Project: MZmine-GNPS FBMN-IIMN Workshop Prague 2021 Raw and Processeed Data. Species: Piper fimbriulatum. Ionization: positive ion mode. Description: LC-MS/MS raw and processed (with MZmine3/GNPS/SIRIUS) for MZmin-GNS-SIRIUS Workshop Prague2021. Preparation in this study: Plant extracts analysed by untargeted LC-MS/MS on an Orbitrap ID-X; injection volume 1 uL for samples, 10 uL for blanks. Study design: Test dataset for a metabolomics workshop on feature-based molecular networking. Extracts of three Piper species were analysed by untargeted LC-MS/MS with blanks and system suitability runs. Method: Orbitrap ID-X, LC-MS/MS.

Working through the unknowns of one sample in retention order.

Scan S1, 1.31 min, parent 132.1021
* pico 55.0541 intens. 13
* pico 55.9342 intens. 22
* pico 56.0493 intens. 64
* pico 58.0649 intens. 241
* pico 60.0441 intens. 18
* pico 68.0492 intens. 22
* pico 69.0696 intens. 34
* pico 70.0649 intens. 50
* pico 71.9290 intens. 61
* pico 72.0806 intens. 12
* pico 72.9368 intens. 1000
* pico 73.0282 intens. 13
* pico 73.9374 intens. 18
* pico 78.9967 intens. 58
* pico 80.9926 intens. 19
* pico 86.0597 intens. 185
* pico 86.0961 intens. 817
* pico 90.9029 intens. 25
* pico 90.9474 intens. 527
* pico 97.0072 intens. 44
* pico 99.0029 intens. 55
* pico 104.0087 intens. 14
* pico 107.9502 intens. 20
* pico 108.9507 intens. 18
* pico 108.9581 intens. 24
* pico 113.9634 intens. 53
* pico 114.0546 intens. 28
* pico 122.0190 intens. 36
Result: Likely formula C6H13NO2 ([M+H]+, ion C6H14NO2+). Much of the strong signal is not assigned to this ion.

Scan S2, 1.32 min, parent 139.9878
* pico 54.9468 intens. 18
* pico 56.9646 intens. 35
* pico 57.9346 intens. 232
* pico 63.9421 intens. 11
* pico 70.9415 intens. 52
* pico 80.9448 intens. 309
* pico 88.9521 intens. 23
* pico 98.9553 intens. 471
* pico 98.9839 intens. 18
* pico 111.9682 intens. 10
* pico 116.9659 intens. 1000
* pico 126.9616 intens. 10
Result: Reads as inorganic or metal-containing ion. Estimated probability 0.80.

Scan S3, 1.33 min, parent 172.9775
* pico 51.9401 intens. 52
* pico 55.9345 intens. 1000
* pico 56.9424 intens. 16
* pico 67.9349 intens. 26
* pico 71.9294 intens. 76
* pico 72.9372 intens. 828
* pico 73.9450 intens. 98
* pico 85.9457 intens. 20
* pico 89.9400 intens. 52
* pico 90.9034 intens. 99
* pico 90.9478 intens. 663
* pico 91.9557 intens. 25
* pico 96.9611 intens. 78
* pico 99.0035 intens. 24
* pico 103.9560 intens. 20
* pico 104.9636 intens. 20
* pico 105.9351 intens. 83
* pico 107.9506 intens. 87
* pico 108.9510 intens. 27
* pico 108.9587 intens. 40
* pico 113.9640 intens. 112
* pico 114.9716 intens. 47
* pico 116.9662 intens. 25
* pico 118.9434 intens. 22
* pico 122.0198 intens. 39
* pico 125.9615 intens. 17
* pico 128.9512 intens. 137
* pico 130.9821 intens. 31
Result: Reads as inorganic or metal-containing ion. Estimated probability 0.80.

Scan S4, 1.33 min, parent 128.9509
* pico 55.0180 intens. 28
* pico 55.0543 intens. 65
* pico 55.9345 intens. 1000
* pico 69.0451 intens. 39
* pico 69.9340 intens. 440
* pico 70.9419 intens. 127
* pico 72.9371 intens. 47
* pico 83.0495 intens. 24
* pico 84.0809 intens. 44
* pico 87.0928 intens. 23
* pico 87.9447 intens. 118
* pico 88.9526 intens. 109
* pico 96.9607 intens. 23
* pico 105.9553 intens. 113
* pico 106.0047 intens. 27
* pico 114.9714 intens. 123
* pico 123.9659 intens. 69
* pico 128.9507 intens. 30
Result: Reads as inorganic or metal-containing ion. Estimated probability 0.80.

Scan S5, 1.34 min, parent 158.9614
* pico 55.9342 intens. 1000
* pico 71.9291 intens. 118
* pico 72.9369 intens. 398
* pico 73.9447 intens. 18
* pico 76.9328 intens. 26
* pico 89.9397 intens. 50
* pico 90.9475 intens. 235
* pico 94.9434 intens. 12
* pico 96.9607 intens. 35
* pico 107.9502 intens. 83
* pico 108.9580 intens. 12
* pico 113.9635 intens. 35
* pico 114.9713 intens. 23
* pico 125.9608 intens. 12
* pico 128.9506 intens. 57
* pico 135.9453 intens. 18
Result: Reads as inorganic or metal-containing ion. Estimated probability 0.80.

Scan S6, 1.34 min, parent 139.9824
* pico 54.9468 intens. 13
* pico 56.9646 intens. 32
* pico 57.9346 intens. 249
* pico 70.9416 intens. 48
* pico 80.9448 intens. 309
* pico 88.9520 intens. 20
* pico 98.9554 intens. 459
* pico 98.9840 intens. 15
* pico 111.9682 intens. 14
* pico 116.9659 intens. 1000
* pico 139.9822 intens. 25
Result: Reads as inorganic or metal-containing ion. Estimated probability 0.80.

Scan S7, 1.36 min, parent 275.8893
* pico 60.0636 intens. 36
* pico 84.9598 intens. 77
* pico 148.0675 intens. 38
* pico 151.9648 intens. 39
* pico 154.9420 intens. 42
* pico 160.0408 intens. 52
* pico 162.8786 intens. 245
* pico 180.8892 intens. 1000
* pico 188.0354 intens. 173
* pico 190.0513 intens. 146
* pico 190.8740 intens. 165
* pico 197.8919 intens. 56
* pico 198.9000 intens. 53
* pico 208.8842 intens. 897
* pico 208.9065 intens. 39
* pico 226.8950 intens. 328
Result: Reads as inorganic or metal-containing ion. Estimated probability 0.80.

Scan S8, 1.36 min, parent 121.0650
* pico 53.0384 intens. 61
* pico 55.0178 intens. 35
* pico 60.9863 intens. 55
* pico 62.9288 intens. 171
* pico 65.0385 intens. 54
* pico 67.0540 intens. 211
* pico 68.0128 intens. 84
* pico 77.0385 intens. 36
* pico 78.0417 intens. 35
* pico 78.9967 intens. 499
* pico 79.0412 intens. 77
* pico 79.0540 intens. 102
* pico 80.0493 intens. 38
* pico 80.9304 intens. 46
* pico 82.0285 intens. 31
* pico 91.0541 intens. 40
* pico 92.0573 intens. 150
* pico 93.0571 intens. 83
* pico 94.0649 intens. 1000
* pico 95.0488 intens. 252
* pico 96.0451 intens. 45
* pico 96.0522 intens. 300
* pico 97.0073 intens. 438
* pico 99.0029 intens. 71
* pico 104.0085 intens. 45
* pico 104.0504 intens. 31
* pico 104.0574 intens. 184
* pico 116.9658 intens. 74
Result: Ion formula probably C8H9O+. Much of the strong signal is not assigned to this ion.

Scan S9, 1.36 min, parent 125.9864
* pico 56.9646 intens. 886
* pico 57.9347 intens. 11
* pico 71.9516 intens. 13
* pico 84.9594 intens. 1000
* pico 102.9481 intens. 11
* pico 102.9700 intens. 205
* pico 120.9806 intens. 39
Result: Probably not a sample metabolite as such: calcium adduct ion, CaC3H4NO2+. Estimated probability 0.65.

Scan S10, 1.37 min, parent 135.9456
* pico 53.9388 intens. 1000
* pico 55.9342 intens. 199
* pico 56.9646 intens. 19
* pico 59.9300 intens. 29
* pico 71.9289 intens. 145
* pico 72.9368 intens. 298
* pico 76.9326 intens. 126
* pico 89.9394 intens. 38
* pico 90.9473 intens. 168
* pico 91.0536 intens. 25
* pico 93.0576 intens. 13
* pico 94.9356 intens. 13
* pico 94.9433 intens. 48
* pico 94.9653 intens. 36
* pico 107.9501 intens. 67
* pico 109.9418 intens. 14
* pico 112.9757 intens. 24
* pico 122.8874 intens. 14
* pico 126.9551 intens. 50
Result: Reads as inorganic or metal-containing ion. Estimated probability 0.80.

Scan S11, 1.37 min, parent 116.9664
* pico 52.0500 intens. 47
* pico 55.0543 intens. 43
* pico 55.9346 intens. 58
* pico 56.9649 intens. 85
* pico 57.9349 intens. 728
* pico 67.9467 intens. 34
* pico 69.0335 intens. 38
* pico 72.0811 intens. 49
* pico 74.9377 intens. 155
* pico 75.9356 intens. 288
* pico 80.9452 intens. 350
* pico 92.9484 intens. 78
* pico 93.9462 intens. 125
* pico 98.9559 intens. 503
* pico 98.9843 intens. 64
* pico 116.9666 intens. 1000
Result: Reads as inorganic or metal-containing ion. Estimated probability 0.80.

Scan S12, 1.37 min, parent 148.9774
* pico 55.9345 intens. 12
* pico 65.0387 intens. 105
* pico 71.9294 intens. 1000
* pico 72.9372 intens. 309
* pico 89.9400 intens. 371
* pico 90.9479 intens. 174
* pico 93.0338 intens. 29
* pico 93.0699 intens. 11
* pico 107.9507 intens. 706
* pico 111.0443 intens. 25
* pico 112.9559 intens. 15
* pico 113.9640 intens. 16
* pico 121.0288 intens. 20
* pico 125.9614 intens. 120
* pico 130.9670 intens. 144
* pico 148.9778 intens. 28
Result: Reads as inorganic or metal-containing ion. Estimated probability 0.80.

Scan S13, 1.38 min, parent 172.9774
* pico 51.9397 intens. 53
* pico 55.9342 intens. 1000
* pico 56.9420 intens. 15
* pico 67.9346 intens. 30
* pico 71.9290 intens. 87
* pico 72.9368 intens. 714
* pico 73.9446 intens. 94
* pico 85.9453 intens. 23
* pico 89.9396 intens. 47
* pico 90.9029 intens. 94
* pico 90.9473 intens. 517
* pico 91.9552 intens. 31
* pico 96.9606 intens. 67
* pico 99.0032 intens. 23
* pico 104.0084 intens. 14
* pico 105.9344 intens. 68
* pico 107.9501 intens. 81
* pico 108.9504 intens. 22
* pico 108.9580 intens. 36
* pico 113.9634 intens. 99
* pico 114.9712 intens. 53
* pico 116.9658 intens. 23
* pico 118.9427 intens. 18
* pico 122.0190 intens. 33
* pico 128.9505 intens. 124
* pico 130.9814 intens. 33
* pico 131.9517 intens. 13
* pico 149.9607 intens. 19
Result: Reads as inorganic or metal-containing ion. Estimated probability 0.80.

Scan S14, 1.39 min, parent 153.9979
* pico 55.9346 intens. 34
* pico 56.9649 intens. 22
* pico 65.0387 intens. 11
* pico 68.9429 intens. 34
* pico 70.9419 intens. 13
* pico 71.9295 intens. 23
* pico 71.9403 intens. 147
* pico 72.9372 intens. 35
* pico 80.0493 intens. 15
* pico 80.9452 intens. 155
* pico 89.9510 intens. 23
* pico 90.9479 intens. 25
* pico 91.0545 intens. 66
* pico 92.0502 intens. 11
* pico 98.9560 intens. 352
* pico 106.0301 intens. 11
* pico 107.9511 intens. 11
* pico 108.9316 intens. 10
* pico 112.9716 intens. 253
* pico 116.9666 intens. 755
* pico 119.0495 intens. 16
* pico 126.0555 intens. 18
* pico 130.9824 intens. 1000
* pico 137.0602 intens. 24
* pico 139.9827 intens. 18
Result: Reads as inorganic or metal-containing ion. Estimated probability 0.80.

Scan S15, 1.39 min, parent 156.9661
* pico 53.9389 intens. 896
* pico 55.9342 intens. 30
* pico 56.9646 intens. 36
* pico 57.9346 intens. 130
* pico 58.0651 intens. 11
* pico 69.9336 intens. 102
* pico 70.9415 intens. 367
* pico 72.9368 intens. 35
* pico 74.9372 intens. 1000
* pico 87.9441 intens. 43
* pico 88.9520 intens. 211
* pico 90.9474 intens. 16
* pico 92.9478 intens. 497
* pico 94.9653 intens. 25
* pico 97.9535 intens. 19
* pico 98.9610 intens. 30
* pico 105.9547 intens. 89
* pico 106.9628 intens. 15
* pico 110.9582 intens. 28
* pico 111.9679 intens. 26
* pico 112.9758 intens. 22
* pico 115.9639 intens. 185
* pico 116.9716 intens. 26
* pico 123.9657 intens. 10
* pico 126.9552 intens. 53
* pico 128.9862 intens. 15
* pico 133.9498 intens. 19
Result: Reads as inorganic or metal-containing ion. Estimated probability 0.80.

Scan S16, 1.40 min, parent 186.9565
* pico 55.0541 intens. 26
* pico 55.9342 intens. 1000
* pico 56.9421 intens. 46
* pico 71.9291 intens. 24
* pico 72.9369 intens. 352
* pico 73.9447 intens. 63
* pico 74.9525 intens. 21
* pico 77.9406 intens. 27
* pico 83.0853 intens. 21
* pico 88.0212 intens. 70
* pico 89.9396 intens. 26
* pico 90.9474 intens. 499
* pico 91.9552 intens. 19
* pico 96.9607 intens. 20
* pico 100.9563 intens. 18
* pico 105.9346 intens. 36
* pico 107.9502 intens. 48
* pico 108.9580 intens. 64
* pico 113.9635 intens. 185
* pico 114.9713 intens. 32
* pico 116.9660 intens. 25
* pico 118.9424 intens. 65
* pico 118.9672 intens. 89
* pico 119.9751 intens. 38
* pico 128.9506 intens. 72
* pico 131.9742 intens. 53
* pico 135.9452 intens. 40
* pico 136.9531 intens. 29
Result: Reads as inorganic or metal-containing ion. Estimated probability 0.80.

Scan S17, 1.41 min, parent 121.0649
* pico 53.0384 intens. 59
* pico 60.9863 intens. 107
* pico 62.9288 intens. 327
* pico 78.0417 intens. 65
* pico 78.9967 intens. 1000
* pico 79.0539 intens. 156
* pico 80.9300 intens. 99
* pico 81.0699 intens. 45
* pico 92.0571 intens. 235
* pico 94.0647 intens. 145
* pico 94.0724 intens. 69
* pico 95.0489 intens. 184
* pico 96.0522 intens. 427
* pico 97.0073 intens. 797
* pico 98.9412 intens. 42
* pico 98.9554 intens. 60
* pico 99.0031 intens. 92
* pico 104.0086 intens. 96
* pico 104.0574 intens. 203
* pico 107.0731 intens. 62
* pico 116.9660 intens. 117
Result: Ion formula probably C8H9O+. Much of the strong signal is not assigned to this ion.

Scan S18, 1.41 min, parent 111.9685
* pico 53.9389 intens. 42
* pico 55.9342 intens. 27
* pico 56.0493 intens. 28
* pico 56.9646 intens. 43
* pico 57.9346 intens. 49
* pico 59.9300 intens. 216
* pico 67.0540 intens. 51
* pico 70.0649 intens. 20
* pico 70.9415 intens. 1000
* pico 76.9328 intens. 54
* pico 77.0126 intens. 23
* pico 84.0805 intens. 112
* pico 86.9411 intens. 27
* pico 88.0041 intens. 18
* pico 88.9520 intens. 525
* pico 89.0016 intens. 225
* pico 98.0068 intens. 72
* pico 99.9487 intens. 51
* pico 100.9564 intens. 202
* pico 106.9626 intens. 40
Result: Reads as inorganic or metal-containing ion. Estimated probability 0.80.

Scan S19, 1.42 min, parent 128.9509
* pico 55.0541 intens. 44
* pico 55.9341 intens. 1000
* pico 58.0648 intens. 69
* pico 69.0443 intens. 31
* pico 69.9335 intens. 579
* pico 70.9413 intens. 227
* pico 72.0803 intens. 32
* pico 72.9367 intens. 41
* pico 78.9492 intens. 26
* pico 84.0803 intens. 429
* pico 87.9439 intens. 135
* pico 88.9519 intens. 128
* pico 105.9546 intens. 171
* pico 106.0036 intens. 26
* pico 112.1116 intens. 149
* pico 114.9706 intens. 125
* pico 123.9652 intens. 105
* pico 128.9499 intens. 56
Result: Reads as inorganic or metal-containing ion. Estimated probability 0.80.
